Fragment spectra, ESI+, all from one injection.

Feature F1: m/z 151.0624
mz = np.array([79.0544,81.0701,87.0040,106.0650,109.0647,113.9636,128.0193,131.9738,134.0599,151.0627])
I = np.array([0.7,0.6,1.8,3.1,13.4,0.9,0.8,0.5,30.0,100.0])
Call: Fragments with one fitting formula: 109.0647 C7H9O+, 106.0650 C7H8N+. Formula: undetermined. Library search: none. tR 4.3 min.

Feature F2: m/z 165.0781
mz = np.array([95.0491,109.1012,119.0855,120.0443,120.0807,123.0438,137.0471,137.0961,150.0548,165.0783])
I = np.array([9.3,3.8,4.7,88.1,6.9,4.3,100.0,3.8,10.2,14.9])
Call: Precursor loses C2H4 to 137.0471. Fragments with one fitting formula: 120.0807 C8H10N+, 95.0491 C6H7O+. Formula: undetermined. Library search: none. tR 3.7 min.

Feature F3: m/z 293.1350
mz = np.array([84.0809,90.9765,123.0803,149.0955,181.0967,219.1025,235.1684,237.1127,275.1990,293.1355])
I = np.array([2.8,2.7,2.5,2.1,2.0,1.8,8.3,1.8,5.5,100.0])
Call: Fragments with one fitting formula: 123.0803 C8H11O+, 84.0809 C5H10N+. Commonly read as 84.0809 (lysine or pipecolate immonium), though other structures fit. Formula: undetermined. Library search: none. tR 4.1 min.

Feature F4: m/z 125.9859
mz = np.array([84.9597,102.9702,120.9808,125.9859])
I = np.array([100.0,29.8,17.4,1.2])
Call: Reads as calcium adduct ion (CaC3H4NO2+). (p = 0.65). tR 4.5 min.

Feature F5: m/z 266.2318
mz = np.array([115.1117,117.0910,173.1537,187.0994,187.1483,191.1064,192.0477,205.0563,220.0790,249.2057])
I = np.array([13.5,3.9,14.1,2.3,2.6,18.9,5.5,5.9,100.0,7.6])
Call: Likely formula C13H28O4 ([M+NH4]+, ion C13H32NO4+). Some main peaks are unassigned, so the spectrum may be mixed. tR 3.8 min.

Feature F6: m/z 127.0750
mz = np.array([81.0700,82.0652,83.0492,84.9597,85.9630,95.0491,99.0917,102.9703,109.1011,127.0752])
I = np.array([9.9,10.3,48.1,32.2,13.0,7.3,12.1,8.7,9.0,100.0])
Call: The ion is C7H11O2+. tR 4.1 min.

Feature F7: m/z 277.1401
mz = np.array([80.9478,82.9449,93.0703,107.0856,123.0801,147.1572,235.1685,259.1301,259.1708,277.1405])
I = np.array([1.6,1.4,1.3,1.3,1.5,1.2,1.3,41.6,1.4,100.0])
annotation = ["","","","","","","","C14H20NaO3+ (H2O lost)","","precursor"]
Call: Likely formula C14H22O4 ([M+Na]+, ion C14H22NaO4+). Another ion of the same compound would help confirm this. (p = 0.80). tR 3.8 min.

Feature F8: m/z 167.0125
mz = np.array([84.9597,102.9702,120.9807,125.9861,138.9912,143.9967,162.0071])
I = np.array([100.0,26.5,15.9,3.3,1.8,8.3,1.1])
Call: Likely inorganic or metal-containing ion. (p = 0.80). tR 3.8 min.

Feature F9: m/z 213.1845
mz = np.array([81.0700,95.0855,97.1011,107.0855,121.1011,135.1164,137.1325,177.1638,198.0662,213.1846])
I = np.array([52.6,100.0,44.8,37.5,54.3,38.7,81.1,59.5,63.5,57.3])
annotation = ["C6H9+","C7H11+","C7H13+","C8H11+","","C10H15+ (C3H10O2 lost)","C10H17+ (C3H8O2 lost)","C13H21+ (2 H2O lost)","","precursor"]
Call: Likely formula C13H24O2 ([M+H]+, ion C13H25O2+). (p = 0.88). tR 4.2 min.

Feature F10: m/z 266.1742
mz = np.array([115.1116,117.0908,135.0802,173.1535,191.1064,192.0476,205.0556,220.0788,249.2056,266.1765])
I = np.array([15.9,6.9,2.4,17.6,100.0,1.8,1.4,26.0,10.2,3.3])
annotation = ["C7H15O+","C6H13O2+","","C10H21O2+ (C5H3NO lost)","C12H15O2+ (C3H9NO lost)","","","","","precursor"]
Call: Tentative composition C15H24NO3+. This scan alone may not settle the call. (p = 0.76). tR 3.7 min.

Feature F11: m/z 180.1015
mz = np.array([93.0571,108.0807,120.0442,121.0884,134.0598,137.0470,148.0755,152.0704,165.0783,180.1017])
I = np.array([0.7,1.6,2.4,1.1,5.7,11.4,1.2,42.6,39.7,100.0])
annotation = ["","","C7H6NO+ (C3H8O lost)","","C8H8NO+ (C2H6O lost)","C7H7NO2+•","","C8H10NO2+ (C2H4 lost)","C9H11NO2+•","precursor"]
Call: Tentatively ethyl 4-(methylamino)benzoate, CCOC(=O)c1ccc(NC)cc1 (C10H13NO2, [M+H]+). Class: Benzene and substituted derivatives. (p = 0.62). tR 3.8 min.
Possible structures for C10H13NO2 [M+H]+ (probability): ethyl 4-(methylamino)benzoate, CCOC(=O)c1ccc(NC)cc1 0.62 | methyl 4-(dimethylamino)benzoate, COC(=O)c1ccc(N(C)C)cc1 0.04 | other 0.34

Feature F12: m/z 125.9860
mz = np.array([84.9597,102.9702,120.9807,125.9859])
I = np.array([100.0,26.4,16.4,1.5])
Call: Reads as calcium adduct ion (CaC3H4NO2+). (p = 0.65). tR 3.9 min.

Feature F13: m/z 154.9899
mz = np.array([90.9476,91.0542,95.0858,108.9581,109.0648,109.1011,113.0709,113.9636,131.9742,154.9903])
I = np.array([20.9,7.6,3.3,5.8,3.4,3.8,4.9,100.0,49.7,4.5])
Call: Likely inorganic or metal-containing ion. (p = 0.80). tR 4.4 min.

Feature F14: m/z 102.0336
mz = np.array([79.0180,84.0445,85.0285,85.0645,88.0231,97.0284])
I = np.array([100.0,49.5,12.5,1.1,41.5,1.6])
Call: Formula: undetermined. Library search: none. tR 4.2 min.

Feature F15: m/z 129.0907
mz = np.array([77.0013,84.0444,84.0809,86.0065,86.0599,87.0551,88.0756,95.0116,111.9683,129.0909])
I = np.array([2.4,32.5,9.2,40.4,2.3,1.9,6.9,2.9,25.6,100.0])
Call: Fragments with one fitting formula: 88.0756 C4H10NO+, 86.0599 C4H8NO+, 84.0809 C5H10N+, 84.0444 C4H6NO+. Commonly read as 84.0809 (lysine or pipecolate immonium), 84.0444 (glutamate or glutamine fragment), though other structures fit. Formula: undetermined. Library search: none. tR 4.4 min.

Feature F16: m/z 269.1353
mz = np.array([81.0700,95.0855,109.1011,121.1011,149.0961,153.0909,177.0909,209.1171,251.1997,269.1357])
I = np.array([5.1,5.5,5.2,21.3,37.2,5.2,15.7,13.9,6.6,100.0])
annotation = ["C6H9+","C7H11+","C8H13+","C9H13+","C10H13O+","C9H13O2+","C11H13O2+ (CH9NaO3 lost)","C12H17O3+ (H5NaO2 lost)","","precursor"]
Call: Tentative composition C12H22NaO5+. This spectrum alone may not be enough to confirm it. (p = 0.55). tR 4.2 min.

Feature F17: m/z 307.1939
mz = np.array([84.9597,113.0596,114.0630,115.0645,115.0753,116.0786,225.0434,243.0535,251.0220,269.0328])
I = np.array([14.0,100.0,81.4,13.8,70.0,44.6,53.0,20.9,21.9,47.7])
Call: Tentative composition C14H28NO6+. What was isolated is the M+1 isotope of that ion. tR 4.0 min.

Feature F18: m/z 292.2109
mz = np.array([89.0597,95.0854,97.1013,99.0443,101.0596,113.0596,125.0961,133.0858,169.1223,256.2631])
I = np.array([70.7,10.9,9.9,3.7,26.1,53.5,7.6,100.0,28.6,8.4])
annotation = ["C4H9O2+","C7H11+","C7H13+","","C5H9O2+","C6H9O2+","C8H13O+","C6H13O3+","",""]
Call: Tentative composition C14H30NO5+. (p = 0.66). tR 3.6 min.

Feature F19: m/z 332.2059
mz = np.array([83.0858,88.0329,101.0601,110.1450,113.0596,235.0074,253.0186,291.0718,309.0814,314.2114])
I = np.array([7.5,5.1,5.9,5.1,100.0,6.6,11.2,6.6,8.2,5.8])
annotation = ["C6H11+","","C5H9O2+","","C6H9O2+","","","","",""]
Call: Tentative composition C16H30NO6+. This scan alone may not settle the call. (p = 0.86). tR 4.0 min.

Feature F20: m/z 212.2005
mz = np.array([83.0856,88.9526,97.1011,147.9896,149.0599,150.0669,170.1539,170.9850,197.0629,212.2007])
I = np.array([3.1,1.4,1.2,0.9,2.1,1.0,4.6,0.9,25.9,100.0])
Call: Tentative composition C13H26NO+. tR 4.2 min.

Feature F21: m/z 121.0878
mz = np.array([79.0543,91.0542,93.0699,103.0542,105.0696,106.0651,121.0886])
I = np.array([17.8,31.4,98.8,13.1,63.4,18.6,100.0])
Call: Fragments with one fitting formula: 106.0651 C7H8N+, 105.0696 C8H9+, 93.0699 C7H9+, 91.0542 C7H7+, 79.0543 C6H7+. Commonly read as 91.0542 (benzyl or tropylium), though other structures fit. Formula: undetermined. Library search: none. tR 4.3 min.

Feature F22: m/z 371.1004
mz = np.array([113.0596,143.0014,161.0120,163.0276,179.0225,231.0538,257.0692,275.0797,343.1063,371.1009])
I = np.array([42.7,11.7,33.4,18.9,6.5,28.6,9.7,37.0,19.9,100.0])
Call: Precursor loses CO to 343.1063. Fragments with one fitting formula: 113.0596 C6H9O2+. Formula: undetermined. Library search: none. tR 3.9 min.

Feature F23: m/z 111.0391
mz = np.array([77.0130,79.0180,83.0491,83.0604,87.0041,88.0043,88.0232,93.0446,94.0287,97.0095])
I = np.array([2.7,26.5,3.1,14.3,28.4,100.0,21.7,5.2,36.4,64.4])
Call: Formula: undetermined. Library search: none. tR 4.0 min.

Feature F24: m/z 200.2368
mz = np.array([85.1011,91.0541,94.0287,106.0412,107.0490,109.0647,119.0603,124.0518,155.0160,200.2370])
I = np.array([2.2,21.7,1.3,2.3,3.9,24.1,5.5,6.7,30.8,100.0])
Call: Tentative composition C13H30N+. tR 4.2 min.

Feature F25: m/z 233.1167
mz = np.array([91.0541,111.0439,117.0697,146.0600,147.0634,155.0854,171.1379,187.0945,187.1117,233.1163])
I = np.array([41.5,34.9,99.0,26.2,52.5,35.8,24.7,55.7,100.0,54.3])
annotation = ["C7H7+","C6H7O2+","C9H9+","","","C12H11+ (C2H6O3 lost)","","","C13H15O+ (CH2O2 lost)","precursor"]
Call: Tentatively Dihydrokavain, COC1=CC(=O)OC(CCc2ccccc2)C1 (C14H16O3, [M+H]+). Class: Kavalactones. (p = 0.61). tR 3.9 min.
Possible structures for C14H16O3 [M+H]+ (probability): Dihydrokavain, COC1=CC(=O)OC(CCc2ccccc2)C1 0.61 | 3-methoxy-2-(3-phenylpropyl)-2H-furan-5-one, COC1=CC(=O)OC1CCCc1ccccc1 0.03 | COC1=CC(=O)C(Cc2ccccc2)C(O)C1 (in silico) 0.03 | other 0.33

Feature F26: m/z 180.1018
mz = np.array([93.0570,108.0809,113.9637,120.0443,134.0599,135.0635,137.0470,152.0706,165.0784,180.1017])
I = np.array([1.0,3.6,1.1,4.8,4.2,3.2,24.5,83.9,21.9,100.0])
annotation = ["","C7H10N+ (C3H4O2 lost)","","C7H6NO+ (C3H8O lost)","C8H8NO+ (C2H6O lost)","","C7H7NO2+•","C8H10NO2+ (C2H4 lost)","C9H11NO2+•","precursor"]
Call: Tentatively ethyl 4-(methylamino)benzoate, CCOC(=O)c1ccc(NC)cc1 (C10H13NO2, [M+H]+). Class: Benzene and substituted derivatives. (p = 0.54). tR 4.3 min.
Possible structures for C10H13NO2 [M+H]+ (probability): ethyl 4-(methylamino)benzoate, CCOC(=O)c1ccc(NC)cc1 0.54 | other 0.46

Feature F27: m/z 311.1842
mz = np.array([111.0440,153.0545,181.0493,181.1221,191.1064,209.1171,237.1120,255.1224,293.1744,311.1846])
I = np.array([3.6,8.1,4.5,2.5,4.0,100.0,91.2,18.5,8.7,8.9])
annotation = ["","C8H9O3+","C9H9O4+","","C12H15O2+","C12H17O3+","C13H17O4+ (C4H10O lost)","C13H19O5+ (C4H8 lost)","C17H25O4+ (H2O lost)","precursor"]
Call: Likely formula C17H26O5 ([M+H]+, ion C17H27O5+). (p = 0.83). tR 4.2 min.

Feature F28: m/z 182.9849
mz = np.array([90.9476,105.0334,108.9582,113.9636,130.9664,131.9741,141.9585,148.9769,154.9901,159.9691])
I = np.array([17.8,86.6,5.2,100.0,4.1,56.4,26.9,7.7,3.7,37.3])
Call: Likely inorganic or metal-containing ion. (p = 0.80). tR 4.3 min.

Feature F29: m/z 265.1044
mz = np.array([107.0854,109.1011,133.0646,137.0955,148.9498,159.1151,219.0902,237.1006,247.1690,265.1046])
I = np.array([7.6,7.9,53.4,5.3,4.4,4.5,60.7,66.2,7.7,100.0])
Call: The ion is C12H18NaO5+. Another ion of the same compound would help confirm this. tR 3.9 min.

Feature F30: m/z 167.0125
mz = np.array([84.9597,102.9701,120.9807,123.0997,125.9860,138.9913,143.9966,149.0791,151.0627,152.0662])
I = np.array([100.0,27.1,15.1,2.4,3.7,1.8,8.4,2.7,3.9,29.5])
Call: Likely inorganic or metal-containing ion. (p = 0.80). tR 4.2 min.

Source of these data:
Sample origin: Homo sapiens
Instrument: Q Exactive
Preparation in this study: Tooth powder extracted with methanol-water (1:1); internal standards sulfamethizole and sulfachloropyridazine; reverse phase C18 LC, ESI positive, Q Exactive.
Extract: methanol-water (1:1)
Material: tooth powder
Clinical group: no disease reported
Method: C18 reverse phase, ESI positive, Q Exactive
Study: phase2 1000 teeth
Keywords: Teeth, Stains
